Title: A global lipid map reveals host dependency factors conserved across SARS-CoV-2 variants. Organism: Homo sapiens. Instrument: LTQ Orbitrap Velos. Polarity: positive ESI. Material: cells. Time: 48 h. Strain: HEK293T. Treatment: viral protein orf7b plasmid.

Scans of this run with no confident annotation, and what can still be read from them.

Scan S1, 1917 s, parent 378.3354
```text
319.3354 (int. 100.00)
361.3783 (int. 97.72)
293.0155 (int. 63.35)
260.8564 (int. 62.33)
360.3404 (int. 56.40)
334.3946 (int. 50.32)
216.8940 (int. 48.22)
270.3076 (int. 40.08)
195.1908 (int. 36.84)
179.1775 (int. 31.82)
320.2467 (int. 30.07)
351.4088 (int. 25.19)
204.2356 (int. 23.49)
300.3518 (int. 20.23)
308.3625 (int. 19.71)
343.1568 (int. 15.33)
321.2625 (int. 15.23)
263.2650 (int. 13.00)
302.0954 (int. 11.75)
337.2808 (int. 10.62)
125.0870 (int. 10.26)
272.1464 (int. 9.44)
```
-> The ion is C22H45NNaO2+. This ion alone may not settle the call. Much of the strong signal is not assigned to this ion.

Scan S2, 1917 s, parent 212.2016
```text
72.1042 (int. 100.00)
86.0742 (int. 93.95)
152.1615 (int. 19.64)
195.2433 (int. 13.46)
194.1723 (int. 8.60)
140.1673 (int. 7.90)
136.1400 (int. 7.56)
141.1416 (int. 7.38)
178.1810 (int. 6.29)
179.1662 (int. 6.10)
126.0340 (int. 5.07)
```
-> Tentative composition C13H26NO+. Much of the strong signal is not assigned to this ion.

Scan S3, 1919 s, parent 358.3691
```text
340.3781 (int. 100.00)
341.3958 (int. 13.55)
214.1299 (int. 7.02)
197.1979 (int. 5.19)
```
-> Tentative composition C22H48NO2+.

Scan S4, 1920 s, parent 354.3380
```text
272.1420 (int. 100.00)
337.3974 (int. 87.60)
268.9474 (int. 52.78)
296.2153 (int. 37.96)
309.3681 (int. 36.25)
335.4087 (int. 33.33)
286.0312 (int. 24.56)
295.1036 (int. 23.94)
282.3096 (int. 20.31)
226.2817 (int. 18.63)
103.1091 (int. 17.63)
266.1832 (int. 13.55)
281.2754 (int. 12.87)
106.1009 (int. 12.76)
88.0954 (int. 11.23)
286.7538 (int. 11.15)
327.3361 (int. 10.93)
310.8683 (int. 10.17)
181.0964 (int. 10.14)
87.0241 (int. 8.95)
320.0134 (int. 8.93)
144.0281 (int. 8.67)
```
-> Tentative composition C22H44NO2+. This scan alone may not settle the call. Much of the strong signal is not assigned to this ion.

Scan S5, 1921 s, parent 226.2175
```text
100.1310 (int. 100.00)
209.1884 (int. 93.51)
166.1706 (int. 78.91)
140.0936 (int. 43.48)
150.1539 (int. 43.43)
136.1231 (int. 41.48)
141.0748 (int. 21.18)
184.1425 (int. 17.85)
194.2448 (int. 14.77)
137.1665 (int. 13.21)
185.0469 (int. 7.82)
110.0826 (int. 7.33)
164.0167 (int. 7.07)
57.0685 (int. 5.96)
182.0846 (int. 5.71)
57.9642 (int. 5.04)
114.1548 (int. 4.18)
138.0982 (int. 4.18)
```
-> The ion is C14H28NO+. This scan alone may not settle the call. Much of the strong signal is not assigned to this ion.

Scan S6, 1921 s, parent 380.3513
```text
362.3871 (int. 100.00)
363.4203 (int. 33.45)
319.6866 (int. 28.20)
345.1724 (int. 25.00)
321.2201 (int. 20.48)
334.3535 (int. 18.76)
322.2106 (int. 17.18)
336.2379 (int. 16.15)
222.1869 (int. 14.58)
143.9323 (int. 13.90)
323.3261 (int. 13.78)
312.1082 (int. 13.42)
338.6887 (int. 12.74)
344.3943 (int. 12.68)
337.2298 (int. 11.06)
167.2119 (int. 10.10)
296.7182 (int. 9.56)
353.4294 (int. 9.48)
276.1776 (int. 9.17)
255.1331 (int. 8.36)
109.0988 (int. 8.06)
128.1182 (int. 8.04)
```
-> The ion is C22H47NNaO2+. This ion alone may not settle the call. Much of the strong signal is not assigned to this ion.

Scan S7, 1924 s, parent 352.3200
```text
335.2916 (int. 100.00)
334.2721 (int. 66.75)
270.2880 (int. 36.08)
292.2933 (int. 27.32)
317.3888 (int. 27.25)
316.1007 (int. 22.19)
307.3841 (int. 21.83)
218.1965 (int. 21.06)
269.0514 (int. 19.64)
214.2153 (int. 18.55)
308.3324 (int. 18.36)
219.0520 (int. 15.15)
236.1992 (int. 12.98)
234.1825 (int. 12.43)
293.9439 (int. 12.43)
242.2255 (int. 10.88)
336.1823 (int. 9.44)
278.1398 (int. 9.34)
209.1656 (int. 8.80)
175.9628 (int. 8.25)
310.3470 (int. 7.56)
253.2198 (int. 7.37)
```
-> Tentative composition C20H43NNaO2+. This ion alone may not settle the call. Much of the strong signal is not assigned to this ion.

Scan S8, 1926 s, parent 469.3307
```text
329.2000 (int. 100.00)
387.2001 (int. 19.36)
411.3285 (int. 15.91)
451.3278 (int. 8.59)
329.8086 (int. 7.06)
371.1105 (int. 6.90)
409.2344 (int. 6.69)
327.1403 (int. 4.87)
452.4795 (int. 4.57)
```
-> Tentative composition C28H46NaO4+. This scan alone may not settle the call. Much of the strong signal is not assigned to this ion.

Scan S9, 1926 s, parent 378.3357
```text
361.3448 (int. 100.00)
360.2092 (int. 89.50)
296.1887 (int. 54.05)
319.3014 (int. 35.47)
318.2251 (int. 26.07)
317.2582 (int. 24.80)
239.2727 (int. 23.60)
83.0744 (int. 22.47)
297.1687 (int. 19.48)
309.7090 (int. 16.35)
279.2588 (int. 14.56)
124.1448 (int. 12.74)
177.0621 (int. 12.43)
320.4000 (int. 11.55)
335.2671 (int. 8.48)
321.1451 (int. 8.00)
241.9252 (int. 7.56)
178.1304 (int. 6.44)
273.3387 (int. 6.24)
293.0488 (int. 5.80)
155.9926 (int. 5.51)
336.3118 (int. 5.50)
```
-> The ion is C22H45NNaO2+. This ion alone may not settle the call. Much of the strong signal is not assigned to this ion.

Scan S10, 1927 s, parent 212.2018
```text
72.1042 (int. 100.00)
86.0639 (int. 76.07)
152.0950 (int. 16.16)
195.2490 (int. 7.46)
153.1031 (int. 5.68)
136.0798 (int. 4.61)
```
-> Tentative composition C13H26NO+. This scan alone may not settle the call. Much of the strong signal is not assigned to this ion.

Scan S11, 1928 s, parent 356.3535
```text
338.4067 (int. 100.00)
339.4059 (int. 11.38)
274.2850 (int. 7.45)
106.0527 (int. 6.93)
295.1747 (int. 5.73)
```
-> The ion is C22H46NO2+. This scan alone may not settle the call. Much of the strong signal is not assigned to this ion.

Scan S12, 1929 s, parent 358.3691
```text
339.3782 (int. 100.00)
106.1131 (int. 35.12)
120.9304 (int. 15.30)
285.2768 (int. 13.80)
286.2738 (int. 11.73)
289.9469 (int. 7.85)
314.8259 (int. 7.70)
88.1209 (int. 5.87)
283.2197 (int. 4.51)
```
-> The ion is C22H48NO2+.

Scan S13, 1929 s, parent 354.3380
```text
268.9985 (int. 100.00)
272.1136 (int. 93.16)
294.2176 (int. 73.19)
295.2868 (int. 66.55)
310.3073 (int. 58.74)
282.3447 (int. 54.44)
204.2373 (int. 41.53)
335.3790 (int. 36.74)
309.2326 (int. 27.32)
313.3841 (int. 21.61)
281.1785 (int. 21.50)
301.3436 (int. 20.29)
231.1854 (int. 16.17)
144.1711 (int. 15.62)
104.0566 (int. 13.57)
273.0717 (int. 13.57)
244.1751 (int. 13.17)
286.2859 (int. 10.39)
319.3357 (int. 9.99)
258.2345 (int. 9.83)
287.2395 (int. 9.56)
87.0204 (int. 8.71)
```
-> Tentative composition C22H44NO2+. Much of the strong signal is not assigned to this ion.

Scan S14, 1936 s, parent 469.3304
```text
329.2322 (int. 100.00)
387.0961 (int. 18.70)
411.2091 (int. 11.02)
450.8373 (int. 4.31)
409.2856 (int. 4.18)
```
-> Tentative composition C28H46NaO4+. This scan alone may not settle the call. Much of the strong signal is not assigned to this ion.

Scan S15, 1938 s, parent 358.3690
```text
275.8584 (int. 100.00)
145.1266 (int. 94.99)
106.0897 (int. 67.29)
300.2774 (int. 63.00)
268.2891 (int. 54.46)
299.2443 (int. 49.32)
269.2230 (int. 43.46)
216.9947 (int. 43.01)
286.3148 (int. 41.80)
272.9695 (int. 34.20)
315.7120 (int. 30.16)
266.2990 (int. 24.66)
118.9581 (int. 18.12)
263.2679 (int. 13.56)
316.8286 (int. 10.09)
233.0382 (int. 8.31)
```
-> Tentative composition C22H48NO2+. This scan alone may not settle the call.
